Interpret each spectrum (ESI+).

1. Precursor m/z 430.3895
81.0700 8 C6H9+
87.0805 66 C5H11O+
88.0758 30 C4H10NO+
95.0856 9 C7H11+
109.1010 7 C8H13+
112.9998 25
119.0856 28 C9H11+
135.0805 8 C9H11O+
142.1227 19 C8H16NO+
169.0260 45
174.1490 18 C9H20NO2+
282.2785 8 C18H36NO+
300.2892 10 C18H38NO2+
326.3058 9 C20H40NO2+
344.3166 10 C20H42NO3+
398.3635 20 C24H48NO3+
399.3658 7
430.3890 100 C25H52NO4+ (precursor)
Annotation: Ion formula probably C25H52NO4+. RT = 335 s

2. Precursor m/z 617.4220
83.0857 60 C6H11+
93.0699 31 C7H9+
95.0855 29 C7H11+
97.0649 23 C6H9O+
105.0699 31 C8H9+
107.0856 49 C8H11+
119.0856 42 C9H11+
121.1012 31 C9H13+
133.1013 30 C10H13+
145.1013 46 C11H13+
157.1013 37 C12H13+
159.1170 25 C12H15+
165.0910 55 C10H13O2+
171.1169 28 C13H15+
181.1249 38
203.1430 25 C14H19O+
221.1537 100 C14H21O2+
311.1461 34
Annotation: C40H57O5+; most likely C40H56O5 as [M+H]+. No structure assigned. Class: Prenol lipids. RT = 335 s

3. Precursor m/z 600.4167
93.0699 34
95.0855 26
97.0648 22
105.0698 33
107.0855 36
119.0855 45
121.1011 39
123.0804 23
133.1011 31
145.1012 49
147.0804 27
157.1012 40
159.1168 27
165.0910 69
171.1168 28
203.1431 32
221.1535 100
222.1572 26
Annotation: Low-mass fragments fit 171.1168 C13H15+, 159.1168 C12H15+, 157.1012 C12H13+, 145.1012 C11H13+, 133.1011 C10H13+, 121.1011 C9H13+, 119.0855 C9H11+, 107.0855 C8H11+, 105.0698 C8H9+, 95.0855 C7H11+, 93.0699 C7H9+. No formula scored well. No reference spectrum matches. RT = 337 s

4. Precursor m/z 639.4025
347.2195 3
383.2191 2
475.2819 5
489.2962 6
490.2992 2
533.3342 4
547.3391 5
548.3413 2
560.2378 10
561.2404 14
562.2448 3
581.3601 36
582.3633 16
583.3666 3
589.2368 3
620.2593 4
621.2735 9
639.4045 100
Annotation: Ion formula probably C40H56NaO5+. This scan alone may not settle the call. RT = 339 s

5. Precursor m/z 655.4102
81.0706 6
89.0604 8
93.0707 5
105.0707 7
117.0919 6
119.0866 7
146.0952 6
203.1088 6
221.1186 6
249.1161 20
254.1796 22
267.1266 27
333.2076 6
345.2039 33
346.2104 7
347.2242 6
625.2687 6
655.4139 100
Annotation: Low-mass fragments fit 117.0919 C6H13O2+, 105.0707 C8H9+, 93.0707 C7H9+, 89.0604 C4H9O2+, 81.0706 C6H9+. Often a marker: 89.0604 (polyethylene glycol unit); isomers are possible. No formula scored well. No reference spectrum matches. RT = 340 s

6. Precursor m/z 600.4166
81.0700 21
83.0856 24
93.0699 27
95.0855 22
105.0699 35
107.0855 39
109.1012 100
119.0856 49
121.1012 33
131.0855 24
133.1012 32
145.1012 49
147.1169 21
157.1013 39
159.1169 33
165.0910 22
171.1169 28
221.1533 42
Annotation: Low-mass fragments fit 171.1169 C13H15+, 159.1169 C12H15+, 157.1013 C12H13+, 147.1169 C11H15+, 145.1012 C11H13+, 133.1012 C10H13+, 131.0855 C10H11+, 121.1012 C9H13+, 119.0856 C9H11+, 109.1012 C8H13+, 107.0855 C8H11+, 105.0699 C8H9+, 95.0855 C7H11+, 93.0699 C7H9+, 83.0856 C6H11+, 81.0700 C6H9+. No formula scored well. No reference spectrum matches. RT = 343 s

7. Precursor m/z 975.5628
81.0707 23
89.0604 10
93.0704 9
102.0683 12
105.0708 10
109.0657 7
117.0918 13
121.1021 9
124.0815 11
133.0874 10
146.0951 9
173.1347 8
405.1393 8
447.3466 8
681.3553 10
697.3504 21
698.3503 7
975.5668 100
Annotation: Low-mass fragments fit 121.1021 C9H13+, 117.0918 C6H13O2+, 109.0657 C7H9O+, 105.0708 C8H9+, 93.0704 C7H9+, 89.0604 C4H9O2+, 81.0707 C6H9+. Often a marker: 89.0604 (polyethylene glycol unit); isomers are possible. No formula scored well. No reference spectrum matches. RT = 344 s

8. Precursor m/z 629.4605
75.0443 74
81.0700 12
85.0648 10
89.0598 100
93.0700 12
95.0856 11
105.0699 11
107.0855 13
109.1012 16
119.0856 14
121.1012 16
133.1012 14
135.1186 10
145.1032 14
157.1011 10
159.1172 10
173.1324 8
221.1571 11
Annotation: Low-mass fragments fit 173.1324 C13H17+, 159.1172 C12H15+, 157.1011 C12H13+, 133.1012 C10H13+, 121.1012 C9H13+, 119.0856 C9H11+, 109.1012 C8H13+, 107.0855 C8H11+, 105.0699 C8H9+, 95.0856 C7H11+, 93.0700 C7H9+, 89.0598 C4H9O2+, 81.0700 C6H9+, 75.0443 C3H7O2+. Often a marker: 89.0598 (polyethylene glycol unit); isomers are possible. No formula scored well. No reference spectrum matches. RT = 346 s

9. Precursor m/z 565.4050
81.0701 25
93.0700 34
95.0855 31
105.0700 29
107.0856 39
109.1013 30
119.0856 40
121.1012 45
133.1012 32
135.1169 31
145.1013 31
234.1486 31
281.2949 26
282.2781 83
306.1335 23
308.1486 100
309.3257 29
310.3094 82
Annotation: C40H53O2+; most likely C40H52O2 as [M+H]+. No structure assigned. Much of the strong signal is not assigned to this ion. RT = 347 s

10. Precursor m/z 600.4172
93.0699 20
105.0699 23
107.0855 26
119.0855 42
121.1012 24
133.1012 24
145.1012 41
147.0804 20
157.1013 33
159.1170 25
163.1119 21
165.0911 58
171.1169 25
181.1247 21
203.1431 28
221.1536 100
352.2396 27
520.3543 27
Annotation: Ion formula probably C40H55O4+. What was isolated is the M+1 isotope of that ion. RT = 349 s

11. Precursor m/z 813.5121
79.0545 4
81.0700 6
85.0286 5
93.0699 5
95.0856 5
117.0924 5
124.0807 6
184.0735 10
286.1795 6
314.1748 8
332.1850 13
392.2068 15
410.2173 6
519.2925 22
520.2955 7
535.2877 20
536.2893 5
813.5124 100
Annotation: Low-mass fragments fit 95.0856 C7H11+, 93.0699 C7H9+, 85.0286 C4H5O2+, 81.0700 C6H9+, 79.0545 C6H7+. No formula scored well. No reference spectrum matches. RT = 353 s

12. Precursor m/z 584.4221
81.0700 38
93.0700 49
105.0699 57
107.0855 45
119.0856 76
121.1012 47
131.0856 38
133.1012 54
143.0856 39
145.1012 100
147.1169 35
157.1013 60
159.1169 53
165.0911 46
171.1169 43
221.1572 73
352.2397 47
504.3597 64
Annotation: Low-mass fragments fit 171.1169 C13H15+, 159.1169 C12H15+, 157.1013 C12H13+, 147.1169 C11H15+, 145.1012 C11H13+, 143.0856 C11H11+, 133.1012 C10H13+, 131.0856 C10H11+, 121.1012 C9H13+, 119.0856 C9H11+, 107.0855 C8H11+, 105.0699 C8H9+, 93.0700 C7H9+, 81.0700 C6H9+. No formula scored well. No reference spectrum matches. RT = 353 s

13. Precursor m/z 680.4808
327.0776 14 C18H16O4P+
383.1407 32 C22H24O4P+
384.1439 8
439.2032 56 C26H32O4P+
440.2067 17
495.2659 100 C30H40O4P+
496.2690 37
497.2720 5
551.3284 41 C34H48O4P+
552.3317 17
607.3911 33 C38H56O4P+
608.3947 17
663.4537 19 C42H64O4P+
664.4576 10 C42H65O4P+•
Annotation: [M+NH4]+ of C42H63O4P, probably Tris(2,4-di-tert-butylphenyl)phosphate, CC(C)(C)c1ccc(OP(=O)(Oc2ccc(C(C)(C)C)cc2C(C)(C)C)Oc2ccc(C(C)(C)C)cc2C(C)(C)C)c(C(C)(C)C)c1. Class: Organic phosphoric acids and derivatives. RT = 357 s.
Candidates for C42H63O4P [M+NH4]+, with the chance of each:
Tris(2,4-di-tert-butylphenyl)phosphate, CC(C)(C)c1ccc(OP(=O)(Oc2ccc(C(C)(C)C)cc2C(C)(C)C)Oc2ccc(C(C)(C)C)cc2C(C)(C)C)c(C(C)(C)C)c1 (0.78)
not listed (0.22)

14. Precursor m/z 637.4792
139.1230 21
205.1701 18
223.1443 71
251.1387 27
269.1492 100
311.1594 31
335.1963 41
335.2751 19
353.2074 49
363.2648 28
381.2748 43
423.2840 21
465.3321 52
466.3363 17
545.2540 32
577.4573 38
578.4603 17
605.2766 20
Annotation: Neutral losses: C2H4O2 to 577.4573. Low-mass fragments fit 139.1230 C8H15N2+. Tentative formulas, best first: C36H65N2O7+ 0.32. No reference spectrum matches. RT = 358 s

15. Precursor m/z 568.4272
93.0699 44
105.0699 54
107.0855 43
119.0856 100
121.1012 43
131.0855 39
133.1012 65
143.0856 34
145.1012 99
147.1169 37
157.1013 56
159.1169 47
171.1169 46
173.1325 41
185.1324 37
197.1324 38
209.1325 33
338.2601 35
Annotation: Low-mass fragments fit 173.1325 C13H17+, 171.1169 C13H15+, 159.1169 C12H15+, 157.1013 C12H13+, 147.1169 C11H15+, 145.1012 C11H13+, 143.0856 C11H11+, 133.1012 C10H13+, 131.0855 C10H11+, 121.1012 C9H13+, 119.0856 C9H11+, 107.0855 C8H11+, 105.0699 C8H9+, 93.0699 C7H9+. Tentative formulas, best first: C36H59NO2P+ 0.09. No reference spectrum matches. RT = 359 s

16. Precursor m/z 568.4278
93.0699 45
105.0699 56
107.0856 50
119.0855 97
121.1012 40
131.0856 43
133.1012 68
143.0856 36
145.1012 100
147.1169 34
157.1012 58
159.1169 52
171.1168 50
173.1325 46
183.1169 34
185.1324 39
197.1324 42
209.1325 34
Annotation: Low-mass fragments fit 173.1325 C13H17+, 171.1168 C13H15+, 159.1169 C12H15+, 157.1012 C12H13+, 147.1169 C11H15+, 145.1012 C11H13+, 143.0856 C11H11+, 133.1012 C10H13+, 131.0856 C10H11+, 121.1012 C9H13+, 119.0855 C9H11+, 107.0856 C8H11+, 105.0699 C8H9+, 93.0699 C7H9+. Tentative formulas, best first: C36H59NO2P+ 0.10. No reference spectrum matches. RT = 364 s

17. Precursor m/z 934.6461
83.0493 22 C5H7O+
107.0503 26
149.0617 16
163.1117 48 C11H15O+
219.1745 48 C15H23O+
415.1753 100 C23H27O7+
416.1782 27
471.2377 66 C27H35O7+
472.2436 19
527.3008 58 C31H43O7+
528.3046 23
563.2285 18
564.2343 10 C32H36O9+•
581.2415 12 C32H37O10+
619.2908 14
637.3147 9
675.3515 11
731.4146 10
Annotation: [M+NH4]+ of C56H84O10; best candidate, uncertain: CC(C)(C)c1cc(CCC(=O)OCC(CO)(COC(=O)CCc2cc(C(C)(C)C)c(O)c(C(C)(C)C)c2)COC(=O)CCc2cc(C(C)(C)C)c(O)c(C(C)(C)C)c2)cc(C(C)(C)C)c1O. RT = 366 s.
Candidates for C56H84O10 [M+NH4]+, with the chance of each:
CC(C)(C)c1cc(CCC(=O)OCC(CO)(COC(=O)CCc2cc(C(C)(C)C)c(O)c(C(C)(C)C)c2)COC(=O)CCc2cc(C(C)(C)C)c(O)c(C(C)(C)C)c2)cc(C(C)(C)C)c1O (0.59)
not listed (0.41)

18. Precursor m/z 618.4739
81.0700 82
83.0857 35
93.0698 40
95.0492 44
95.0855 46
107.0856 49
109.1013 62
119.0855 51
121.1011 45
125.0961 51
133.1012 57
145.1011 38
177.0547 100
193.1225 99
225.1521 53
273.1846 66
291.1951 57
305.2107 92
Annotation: Low-mass fragments fit 145.1011 C11H13+, 133.1012 C10H13+, 121.1011 C9H13+, 119.0855 C9H11+, 109.1013 C8H13+, 107.0856 C8H11+, 95.0855 C7H11+, 93.0698 C7H9+, 83.0857 C6H11+, 81.0700 C6H9+. No formula scored well. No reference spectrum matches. RT = 366 s

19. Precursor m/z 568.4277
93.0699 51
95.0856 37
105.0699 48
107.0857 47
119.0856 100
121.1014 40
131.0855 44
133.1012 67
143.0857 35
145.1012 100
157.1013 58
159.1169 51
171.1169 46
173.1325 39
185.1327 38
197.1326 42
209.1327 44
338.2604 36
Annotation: Low-mass fragments fit 173.1325 C13H17+, 171.1169 C13H15+, 159.1169 C12H15+, 157.1013 C12H13+, 145.1012 C11H13+, 143.0857 C11H11+, 133.1012 C10H13+, 131.0855 C10H11+, 121.1014 C9H13+, 119.0856 C9H11+, 107.0857 C8H11+, 105.0699 C8H9+, 95.0856 C7H11+, 93.0699 C7H9+. Tentative formulas, best first: C36H59NO2P+ 0.11. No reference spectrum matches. RT = 371 s

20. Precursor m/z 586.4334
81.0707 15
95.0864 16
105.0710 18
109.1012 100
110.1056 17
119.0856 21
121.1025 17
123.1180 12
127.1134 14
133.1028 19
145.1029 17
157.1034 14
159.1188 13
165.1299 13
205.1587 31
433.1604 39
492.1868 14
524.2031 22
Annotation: Ion formula probably C32H60NO8+. This scan alone may not settle the call. RT = 373 s

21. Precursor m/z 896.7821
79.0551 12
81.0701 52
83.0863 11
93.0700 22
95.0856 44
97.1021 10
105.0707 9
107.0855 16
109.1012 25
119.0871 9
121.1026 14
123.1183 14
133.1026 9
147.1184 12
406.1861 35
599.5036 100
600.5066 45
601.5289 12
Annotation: Low-mass fragments fit 109.1012 C8H13+, 107.0855 C8H11+, 105.0707 C8H9+, 97.1021 C7H13+, 95.0856 C7H11+, 93.0700 C7H9+, 83.0863 C6H11+, 81.0701 C6H9+, 79.0551 C6H7+. No formula scored well. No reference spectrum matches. RT = 375 s

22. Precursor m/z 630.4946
75.0444 69 C3H7O2+
81.0709 27 C6H9+
93.0706 21 C7H9+
95.0865 36 C7H11+
107.0865 14 C8H11+
109.1023 29
119.0867 24
121.1019 20 C9H13+
123.1182 14
133.1019 20 C10H13+
145.1029 23
151.0773 24
165.1277 49 C11H17O+
169.0515 31 C11H7NO+•
195.0679 28 C13H9NO+•
197.0834 23 C13H11NO+•
239.0579 13
241.0715 100 C11H13O6+
Annotation: Ion formula probably C35H68NO8+. This scan alone may not settle the call. RT = 376 s

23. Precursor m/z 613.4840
79.0544 31 C6H7+
81.0701 80 C6H9+
93.0700 40 C7H9+
95.0856 73 C7H11+
107.0855 36 C8H11+
109.1012 52 C8H13+
119.0870 45
121.1011 46 C9H13+
123.1167 31 C9H15+
133.1030 37
135.1170 29 C10H15+
145.1013 27 C11H13+
147.1168 34 C11H15+
159.1174 26 C12H15+
161.1326 27 C12H17+
173.1325 32 C13H17+
221.0818 27 C12H13O4+
613.4837 100 C39H65O5+ (precursor)
Annotation: Ion formula probably C39H65O5+. RT = 377 s

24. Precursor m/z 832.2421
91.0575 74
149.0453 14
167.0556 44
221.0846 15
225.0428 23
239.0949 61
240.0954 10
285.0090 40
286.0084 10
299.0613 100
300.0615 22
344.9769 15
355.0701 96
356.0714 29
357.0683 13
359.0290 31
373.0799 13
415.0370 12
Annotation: Likely siloxane background ion. RT = 379 s

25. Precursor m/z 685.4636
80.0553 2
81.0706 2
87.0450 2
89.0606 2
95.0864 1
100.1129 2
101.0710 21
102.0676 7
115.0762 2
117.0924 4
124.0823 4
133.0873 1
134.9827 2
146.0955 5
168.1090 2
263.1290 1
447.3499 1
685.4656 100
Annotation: Low-mass fragments fit 146.0955 C10H12N+, 115.0762 C6H11O2+, 101.0710 C4H9N2O+, 100.1129 C6H14N+, 95.0864 C7H11+, 89.0606 C4H9O2+, 87.0450 C4H7O2+, 81.0706 C6H9+. No formula scored well. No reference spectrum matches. RT = 382 s

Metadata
Species: Zea mays with Bacillus subtilis
MS platform: Q-Exactive
Preparation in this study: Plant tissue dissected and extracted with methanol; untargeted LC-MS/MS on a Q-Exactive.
Material: corn plant tissue
Extract: methanol
Treatment: Bacillus subtilis inoculation
Study: Corn-Bacillus Interaction V
Accession: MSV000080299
